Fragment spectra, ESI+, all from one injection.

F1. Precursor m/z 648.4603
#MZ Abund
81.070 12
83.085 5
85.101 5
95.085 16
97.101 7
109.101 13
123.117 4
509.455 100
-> Ion formula probably C34H67NO8P+. Class: Glycerophospholipids. Confidence 0.76. Retention time: 9.4 min.
Peak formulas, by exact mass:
81.070 = C6H9+
83.085 = C6H11+
85.101 = C6H13+
95.085 = C7H11+
97.101 = C7H13+
109.101 = C8H13+
123.117 = C9H15+
509.455 = C32H61O4+

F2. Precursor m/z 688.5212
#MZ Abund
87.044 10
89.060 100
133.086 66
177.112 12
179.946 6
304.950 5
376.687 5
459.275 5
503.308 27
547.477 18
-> Ion C34H74NO12+, likely [M+NH4]+ of C34H70O12; structure open. Confidence 0.87. Retention time: 9.4 min.
Peak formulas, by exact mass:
87.044 = C4H7O2+
89.060 = C4H9O2+
133.086 = C6H13O3+
177.112 = C8H17O4+
503.308 = C22H47O12+
Candidates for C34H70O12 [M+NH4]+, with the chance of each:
CCCCCCCCCCCCOCCOCCOCCOCCOCCOCCOCCOCCOCCOCCOCCO: 36%
CCCCCCCCCCC(C)OCCOCCOCCOCCOCCOCCOCCOCCOCCOCCOCCO (in silico): 4%
something else: 60%

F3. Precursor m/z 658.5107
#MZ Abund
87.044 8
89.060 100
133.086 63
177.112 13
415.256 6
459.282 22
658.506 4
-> Ion C33H72NO11+, likely [M+NH4]+ of C33H68O11; structure open. Class: Organooxygen compounds. Confidence 0.78. Retention time: 9.4 min.
Peak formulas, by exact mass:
87.044 = C4H7O2+
89.060 = C4H9O2+
133.086 = C6H13O3+
177.112 = C8H17O4+
658.506 = C33H72NO11+ (precursor)
Candidates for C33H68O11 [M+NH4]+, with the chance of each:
C13-Alcohol-10-ethoxylate, CCCCCCCCCCCCCOCCOCCOCCOCCOCCOCCOCCOCCOCCOCCO: 23%
CCCCCCCCCCCC(C)OCCOCCOCCOCCOCCOCCOCCOCCOCCOCCO: 20%
CC(C)CCCCCCCCCCOCCOCCOCCOCCOCCOCCOCCOCCOCCOCCO: 5%
something else: 52%

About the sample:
Species: Escherichia coli
Acquired on: Orbitrap ID-X
Study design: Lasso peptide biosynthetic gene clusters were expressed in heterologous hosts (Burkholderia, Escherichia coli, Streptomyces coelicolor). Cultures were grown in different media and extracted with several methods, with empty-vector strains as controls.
Extract: methanol pellet extraction
Method: Orbitrap ID-X LC-MS/MS
Medium: M20
Data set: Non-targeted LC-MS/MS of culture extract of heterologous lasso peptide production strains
